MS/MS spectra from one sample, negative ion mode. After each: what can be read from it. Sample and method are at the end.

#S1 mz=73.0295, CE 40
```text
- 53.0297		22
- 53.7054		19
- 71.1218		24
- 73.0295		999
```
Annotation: Composition C3H5O2-; not identified further. May be an in-source fragment. RT = 1321 s

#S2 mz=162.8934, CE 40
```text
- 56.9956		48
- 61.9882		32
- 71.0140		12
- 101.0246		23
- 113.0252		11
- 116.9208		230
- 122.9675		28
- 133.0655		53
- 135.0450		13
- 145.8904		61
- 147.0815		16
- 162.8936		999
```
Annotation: No annotation. The spectrum may be mixed. RT = 1319 s

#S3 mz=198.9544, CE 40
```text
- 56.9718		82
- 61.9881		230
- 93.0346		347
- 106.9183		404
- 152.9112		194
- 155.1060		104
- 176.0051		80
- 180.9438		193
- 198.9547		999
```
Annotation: Mass differences fit H2O to 180.9438. The spectrum may be mixed. RT = 1319 s

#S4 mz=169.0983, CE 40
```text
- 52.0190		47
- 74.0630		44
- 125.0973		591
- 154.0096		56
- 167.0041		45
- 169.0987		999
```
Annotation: Best ion formula, uncertain: C8H13N2O2-. RT = 1319 s

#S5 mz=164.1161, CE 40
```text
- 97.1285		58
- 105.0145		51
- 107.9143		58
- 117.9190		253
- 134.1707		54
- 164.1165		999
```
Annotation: Best ion formula, uncertain: C11H15O-. The selected precursor is its M+1 isotope peak. RT = 1322 s

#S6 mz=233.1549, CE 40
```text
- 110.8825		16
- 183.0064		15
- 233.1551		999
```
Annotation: Composition C15H21O2-; not identified further. This scan alone may not settle the call. RT = 1323 s

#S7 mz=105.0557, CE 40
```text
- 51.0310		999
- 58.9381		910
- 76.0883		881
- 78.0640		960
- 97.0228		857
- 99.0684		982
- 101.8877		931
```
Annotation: Best ion formula, uncertain: C4H9O3-. Some main peaks are unassigned, so the spectrum may be mixed. RT = 1321 s

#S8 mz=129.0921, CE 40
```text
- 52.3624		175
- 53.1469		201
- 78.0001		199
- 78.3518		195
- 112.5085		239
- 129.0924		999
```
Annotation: Best ion formula, uncertain: C7H13O2-. This scan alone may not settle the call. Some main peaks are unassigned, so the spectrum may be mixed. RT = 1319 s

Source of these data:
Acquired on: Thermo Q Exactive HF-X Orbitrap
Method: negative ion data-dependent MS/MS
Run type: pooled QC
Sample metadata: chromatography: HILIC; SeQuant ZIC- pHILIC (150 x 2.1mm,5um); material: Blood (serum)
Data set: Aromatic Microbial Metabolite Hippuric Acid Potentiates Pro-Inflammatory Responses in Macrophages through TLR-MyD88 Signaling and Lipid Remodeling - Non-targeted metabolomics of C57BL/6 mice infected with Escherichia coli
